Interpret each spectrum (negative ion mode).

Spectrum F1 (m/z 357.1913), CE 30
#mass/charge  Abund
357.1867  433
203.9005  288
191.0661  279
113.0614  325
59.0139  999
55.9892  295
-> Ion formula probably C18H29O7-. Confidence 0.85. The spectrum may be mixed. It comes off at 1150 s.
Peaks: 113.0614 C6H9O2-; 59.0139 C2H3O2-

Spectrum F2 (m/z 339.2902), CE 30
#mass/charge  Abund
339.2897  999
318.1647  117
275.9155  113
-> Ion formula probably C21H39O3-. A better scan would help confirm this. The spectrum may be mixed. It comes off at 1150 s.

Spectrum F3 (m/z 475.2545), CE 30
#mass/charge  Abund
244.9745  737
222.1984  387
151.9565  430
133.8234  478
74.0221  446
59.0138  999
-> Ion formula probably C23H39O10-. A better scan would help confirm this. Much of the strong signal is not assigned to this ion. The spectrum may be mixed. It comes off at 1150 s.

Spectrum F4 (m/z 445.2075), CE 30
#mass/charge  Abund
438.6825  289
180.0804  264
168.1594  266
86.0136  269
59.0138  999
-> Ion formula probably C21H33O10-. This ion alone may not settle the call. The spectrum may be mixed. It comes off at 1150 s.

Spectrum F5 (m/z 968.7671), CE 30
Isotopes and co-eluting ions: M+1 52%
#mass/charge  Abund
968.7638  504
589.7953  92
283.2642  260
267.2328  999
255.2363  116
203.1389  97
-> Ion formula probably C56H107NO9P-. Likely class: Glycerophospholipids. A better scan would help confirm this. Confidence 0.69. It comes off at 1150 s.
Peaks: 968.7638 precursor; 283.2642 C18H35O2-; 267.2328 C17H31O2-

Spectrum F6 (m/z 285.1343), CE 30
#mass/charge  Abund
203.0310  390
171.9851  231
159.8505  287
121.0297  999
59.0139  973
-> Ion formula probably C14H21O6-. Confidence 0.90. The spectrum may be mixed. It comes off at 1150 s.
Peaks: 121.0297 C7H5O2-; 59.0139 C2H3O2-

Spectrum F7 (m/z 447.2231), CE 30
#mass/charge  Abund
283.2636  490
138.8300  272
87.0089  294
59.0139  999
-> Ion formula probably C21H35O10-. Confidence 0.88. The spectrum may be mixed. It comes off at 1150 s.
Peaks: 87.0089 C3H3O3-; 59.0139 C2H3O2-

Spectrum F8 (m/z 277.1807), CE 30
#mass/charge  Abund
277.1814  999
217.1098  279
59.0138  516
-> C17H25O3-; most likely C17H26O3 as [M-H]-. No structure assigned. A better scan would help confirm this. Confidence 0.75. It comes off at 1150 s.
Peaks: 277.1814 precursor; 59.0138 C2H3O2-

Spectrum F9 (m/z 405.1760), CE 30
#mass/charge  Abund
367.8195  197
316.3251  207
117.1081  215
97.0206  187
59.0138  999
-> Ion formula probably C18H29O10-. A better scan would help confirm this. Confidence 0.85. The spectrum may be mixed. It comes off at 1150 s.
Peaks: 59.0138 C2H3O2-

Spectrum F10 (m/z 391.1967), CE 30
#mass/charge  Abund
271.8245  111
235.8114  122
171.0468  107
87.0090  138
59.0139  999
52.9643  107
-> Ion formula probably C18H31O9-. A better scan would help confirm this. Confidence 0.87. The spectrum may be mixed. It comes off at 1151 s.
Peaks: 87.0090 C3H3O3-; 59.0139 C2H3O2-

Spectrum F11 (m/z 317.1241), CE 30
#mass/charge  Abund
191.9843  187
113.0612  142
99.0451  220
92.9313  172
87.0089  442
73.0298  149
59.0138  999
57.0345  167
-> Ion formula probably C14H21O8-. Confidence 0.57. The spectrum may be mixed. It comes off at 1151 s.
Peaks: 113.0612 C6H9O2-; 99.0451 C5H7O2-; 87.0089 C3H3O3-; 73.0298 C3H5O2-; 59.0138 C2H3O2-; 57.0345 C3H5O-

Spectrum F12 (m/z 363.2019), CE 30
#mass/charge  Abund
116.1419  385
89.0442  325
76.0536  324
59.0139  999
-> Ion formula probably C17H31O8-. Confidence 0.66. The spectrum may be mixed. It comes off at 1151 s.
Peaks: 59.0139 C2H3O2-

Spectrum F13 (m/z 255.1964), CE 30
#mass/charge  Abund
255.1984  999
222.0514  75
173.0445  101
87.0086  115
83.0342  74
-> Ion formula probably C15H27O3-. The spectrum may be mixed. It comes off at 1151 s.

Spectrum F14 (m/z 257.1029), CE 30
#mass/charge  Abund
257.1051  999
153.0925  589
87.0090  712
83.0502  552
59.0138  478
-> C12H17O6-; most likely C12H18O6 as [M-H]-. No structure assigned. Confidence 0.72. The spectrum may be mixed. It comes off at 1151 s.
Peaks: 257.1051 precursor; 153.0925 C9H13O2-; 87.0090 C3H3O3-; 83.0502 C5H7O-; 59.0138 C2H3O2-

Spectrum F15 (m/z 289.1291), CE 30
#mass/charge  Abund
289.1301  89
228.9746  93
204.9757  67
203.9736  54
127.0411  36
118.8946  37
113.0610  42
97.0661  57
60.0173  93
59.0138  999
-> Ion formula probably C13H21O7-. A better scan would help confirm this. Confidence 0.79. The spectrum may be mixed. It comes off at 1151 s.
Peaks: 289.1301 precursor; 113.0610 C6H9O2-; 97.0661 C6H9O-; 59.0138 C2H3O2-

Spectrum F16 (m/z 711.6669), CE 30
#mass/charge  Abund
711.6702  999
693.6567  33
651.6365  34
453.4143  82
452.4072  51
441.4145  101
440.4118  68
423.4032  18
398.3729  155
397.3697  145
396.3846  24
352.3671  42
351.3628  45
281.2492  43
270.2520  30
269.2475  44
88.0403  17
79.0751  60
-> The ion is C44H88NO5-. The selected precursor is its M+1 isotope peak. The spectrum may be mixed. It comes off at 1152 s.

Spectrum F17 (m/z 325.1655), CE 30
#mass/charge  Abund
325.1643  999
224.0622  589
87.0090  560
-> Ion formula probably C17H25O6-. This ion alone may not settle the call. The spectrum may be mixed. It comes off at 1152 s.

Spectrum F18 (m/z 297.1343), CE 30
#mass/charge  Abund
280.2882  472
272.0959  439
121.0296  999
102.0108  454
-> The ion is C15H21O6-. A better scan would help confirm this. Confidence 0.90. The spectrum may be mixed. It comes off at 1152 s.
Peaks: 121.0296 C7H5O2-

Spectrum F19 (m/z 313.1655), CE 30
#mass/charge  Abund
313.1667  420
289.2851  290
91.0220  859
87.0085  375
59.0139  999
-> Ion formula probably C16H25O6-. A better scan would help confirm this. Confidence 0.76. The spectrum may be mixed. It comes off at 1152 s.
Peaks: 313.1667 precursor; 87.0085 C3H3O3-; 59.0139 C2H3O2-

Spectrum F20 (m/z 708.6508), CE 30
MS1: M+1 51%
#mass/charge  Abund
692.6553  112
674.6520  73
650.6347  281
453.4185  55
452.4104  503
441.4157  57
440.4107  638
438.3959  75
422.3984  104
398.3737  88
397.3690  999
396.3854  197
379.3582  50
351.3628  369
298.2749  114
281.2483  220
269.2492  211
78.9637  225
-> C44H86NO5-; most likely C44H87NO5 as [M-H]-. No structure assigned. Confidence 0.97. It comes off at 1153 s.
Peaks: 452.4104 C28H54NO3-; 440.4107 C27H54NO3-; 438.3959 C27H52NO3-; 397.3690 C25H49O3-; 396.3854 C25H50NO2-; 379.3582 C25H47O2-; 351.3628 C24H47O-; 298.2749 C18H36NO2-; 281.2483 C18H33O2-; 269.2492 C17H33O2-

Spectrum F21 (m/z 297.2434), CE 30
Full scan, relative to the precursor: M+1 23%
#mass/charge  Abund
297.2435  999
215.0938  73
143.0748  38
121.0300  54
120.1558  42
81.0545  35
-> The ion is C18H33O3-. A better scan would help confirm this. It comes off at 1153 s.

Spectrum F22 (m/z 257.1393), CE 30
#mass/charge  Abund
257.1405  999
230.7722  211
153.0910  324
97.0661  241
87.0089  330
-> Ion formula probably C13H21O5-. Confidence 0.72. The spectrum may be mixed. It comes off at 1153 s.
Peaks: 257.1405 precursor; 97.0661 C6H9O-; 87.0089 C3H3O3-

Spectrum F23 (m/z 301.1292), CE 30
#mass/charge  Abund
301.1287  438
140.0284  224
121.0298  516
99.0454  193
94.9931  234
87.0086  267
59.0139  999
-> Ion formula probably C14H21O7-. Confidence 0.87. The spectrum may be mixed. It comes off at 1153 s.
Peaks: 301.1287 precursor; 121.0298 C7H5O2-; 99.0454 C5H7O2-; 87.0086 C3H3O3-; 59.0139 C2H3O2-

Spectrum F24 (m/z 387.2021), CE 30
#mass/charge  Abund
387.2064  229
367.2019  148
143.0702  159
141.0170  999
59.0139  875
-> Ion formula probably C19H31O8-. A better scan would help confirm this. The spectrum may be mixed. It comes off at 1153 s.

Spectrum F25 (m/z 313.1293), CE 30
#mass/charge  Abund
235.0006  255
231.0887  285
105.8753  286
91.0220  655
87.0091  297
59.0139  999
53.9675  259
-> Ion formula probably C15H21O7-. This ion alone may not settle the call. The spectrum may be mixed. It comes off at 1153 s.

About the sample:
Sample origin: Caenorhabditis elegans
Acquired on: Thermo Orbitrap ID-X Tribrid
Material: whole worms (day 1 adults)
Medium: NGM plates with OP50, 51 mM NaCl
Time: day 1 adult
Method: negative mode lipidomics, C18
Genotype: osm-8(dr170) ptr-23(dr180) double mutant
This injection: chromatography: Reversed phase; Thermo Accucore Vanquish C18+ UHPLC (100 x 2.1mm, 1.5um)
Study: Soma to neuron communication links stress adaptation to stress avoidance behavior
